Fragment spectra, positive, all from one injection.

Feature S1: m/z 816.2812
309.0755=999 [C18H13O5+] 91.0543=535 [C7H7+] 291.0652=286 [C18H11O4+] 399.1227=133 [C25H19O5+] 215.0343=110 [C12H7O4+] 321.0756=82 [C19H13O5+] 308.0681=36
Best ion formula, uncertain: C50H42NO10+. Confidence 0.67. Observed at 5.3 min.
Structure candidates for C50H38O10 [M+NH4]+, most likely first: O=C(Cc1ccccc1)Oc1c(OC(=O)Cc2ccccc2)c(-c2ccc(O)cc2)c(OC(=O)Cc2ccccc2)c(OC(=O)Cc2ccccc2)c1-c1ccc(O)cc1: 0.45 | none of these: 0.55

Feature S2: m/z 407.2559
169.0263=999 [C4H10O5P+] 112.9999=503 [CH6O4P+] 295.0600=163 351.1235=41 95.0856=36
Likely formula C20H39O6P ([M+H]+, ion C20H40O6P+). A better scan would help confirm this. Confidence 0.75. Observed at 5.3 min.
Structure candidates, most likely first: CCCCCCCCCCCCCCCC(=O)OCC1COP(=O)(OC)O1 as [M+H]+ (in silico): 0.11 | CCCCCCCCCCCCCCCC(=O)OCC(O)COP(=O)(O)OC as [M+H-H2O]+: 0.06 | none of these: 0.83

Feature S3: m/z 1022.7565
117.0911=999 [C6H13O2+] 175.1326=442 [C9H19O3+] 115.0757=405 [C6H11O2+] 233.1746=132 [C12H25O4+] 447.3487=71 [C28H47O4+] 99.0805=71 [C6H11O+] 83.0495=53 [C5H7O+] 115.0826=52 87.0441=41 [C4H7O2+] 537.9255=37
Tentatively CC(O)COC(C)COC(C)COC(C)COC(C)COC(C)COC(C)COC(C)COC(C)COC(C)COC(C)COC(C)COC(C)COC(C)COC(C)COC(C)COC(C)CO (C51H104O18, [M+NH4]+). Confidence 0.59. Observed at 5.5 min.
Structure candidates for C51H104O18 [M+NH4]+, most likely first: CC(O)COC(C)COC(C)COC(C)COC(C)COC(C)COC(C)COC(C)COC(C)COC(C)COC(C)COC(C)COC(C)COC(C)COC(C)COC(C)COC(C)CO: 0.59 | none of these: 0.41

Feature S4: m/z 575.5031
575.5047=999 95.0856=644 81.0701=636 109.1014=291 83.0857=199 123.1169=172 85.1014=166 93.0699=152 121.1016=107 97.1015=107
Formula candidates: C37H67O4+, score 0.77. If C37H67O4+: assigned ions: 123.1169 C9H15+, 121.1016 C9H13+, 109.1014 C8H13+, 97.1015 C7H13+, 95.0856 C7H11+, 93.0699 C7H9+, 85.1014 C6H13+, 83.0857 C6H11+, 81.0701 C6H9+. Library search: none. Observed at 5.4 min.

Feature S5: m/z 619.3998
147.0441=999 [C9H7O2+] 203.1796=383 [C15H23+] 165.0548=345 [C9H9O3+] 437.3417=318 [C30H45O2+] 189.1638=267 [C14H21+] 201.1638=231 [C15H21+] 215.1797=191 [C16H23+] 177.1639=174 [C13H21+] 95.0856=169 [C7H11+] 121.1012=168 [C9H13+]
[M+H]+ of C39H54O6; a weak lead is 3-O-cis-Coumaroylmaslinic acid, CC1(C)CCC2(C(=O)O)CCC3(C)C(=CCC4C5(C)CC(O)C(OC(=O)C=Cc6ccc(O)cc6)C(C)(C)C5CCC43C)C2C1 or something close to it. Class: Prenol lipids. Confidence 0.52. Observed at 5.5 min.
Structure candidates for C39H54O6 [M+H]+, most likely first: 3-O-cis-Coumaroylmaslinic acid, CC1(C)CCC2(C(=O)O)CCC3(C)C(=CCC4C5(C)CC(O)C(OC(=O)C=Cc6ccc(O)cc6)C(C)(C)C5CCC43C)C2C1: 0.17 | CC1CCC2(C(=O)O)CCC3(C)C(=CCC4C5(C)CC(O)C(OC(=O)C=Cc6ccc(O)cc6)C(C)(C)C5CCC43C)C2C1C: 0.09 | none of these: 0.74

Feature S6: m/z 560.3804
103.0391=999 [C4H7O3+] 87.0443=476 [C4H7O2+] 131.0705=319 [C6H11O3+] 165.0915=306 [C10H13O2+] 89.0599=201 [C4H9O2+] 291.2318=198 [C19H31O2+] 85.1014=166 [C6H13+] 121.0649=163 [C8H9O+] 135.0807=144 [C9H11O+] 147.0806=130 [C10H11O+]
Tentatively CCCCCCCCCc1ccc(OCCOCCOCCOCCOCCOCCOCC(=O)O)cc1 (C29H50O9, [M+NH4]+). Confidence 0.65. Observed at 5.4 min.
Structure candidates for C29H50O9 [M+NH4]+, most likely first: CCCCCCCCCc1ccc(OCCOCCOCCOCCOCCOCCOCC(=O)O)cc1: 0.65 | CCC(C)CCC(CC)c1ccc(OCCOCCOCCOCCOCCOCCOCC(=O)O)cc1: 0.03 | none of these: 0.32

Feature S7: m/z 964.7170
117.0911=999 [C6H13O2+] 175.1330=360 [C9H19O3+] 115.0754=203 [C6H11O2+] 233.1751=119 [C12H25O4+] 447.3447=48 [C28H47O4+] 101.0962=32 99.0806=31 155.0709=30
[M+NH4]+ of C48H98O17, probably CC(O)COC(C)COC(C)COC(C)COC(C)COC(C)COC(C)COC(C)COC(C)COC(C)COC(C)COC(C)COC(C)COC(C)COC(C)COC(C)CO. Class: Organooxygen compounds. Confidence 0.75. Observed at 5.4 min.
Structure candidates for C48H98O17 [M+NH4]+, most likely first: CC(O)COC(C)COC(C)COC(C)COC(C)COC(C)COC(C)COC(C)COC(C)COC(C)COC(C)COC(C)COC(C)COC(C)COC(C)COC(C)CO: 0.75 | none of these: 0.25

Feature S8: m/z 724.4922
595.4726=999 93.0700=325 [C7H9+] 121.1013=224 [C9H13+] 81.0701=221 [C6H9+] 95.0856=216 [C7H11+] 79.0545=197 [C6H7+] 107.0856=191 [C8H11+] 135.1169=135 [C10H15+] 109.1013=110 [C8H13+] 105.0700=102 [C8H9+]
Best ion formula, uncertain: C40H71NO8P+. Confidence 0.86. Observed at 5.4 min.

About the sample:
Organism: Cucumis melo
Mass spectrometer: Q Exactive
Study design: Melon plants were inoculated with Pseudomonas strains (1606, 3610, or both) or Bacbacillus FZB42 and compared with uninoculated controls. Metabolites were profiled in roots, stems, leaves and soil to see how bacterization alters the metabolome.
This injection: treatment: Pseudomonas 1606; material: root
Data set: bacterized plants
Repository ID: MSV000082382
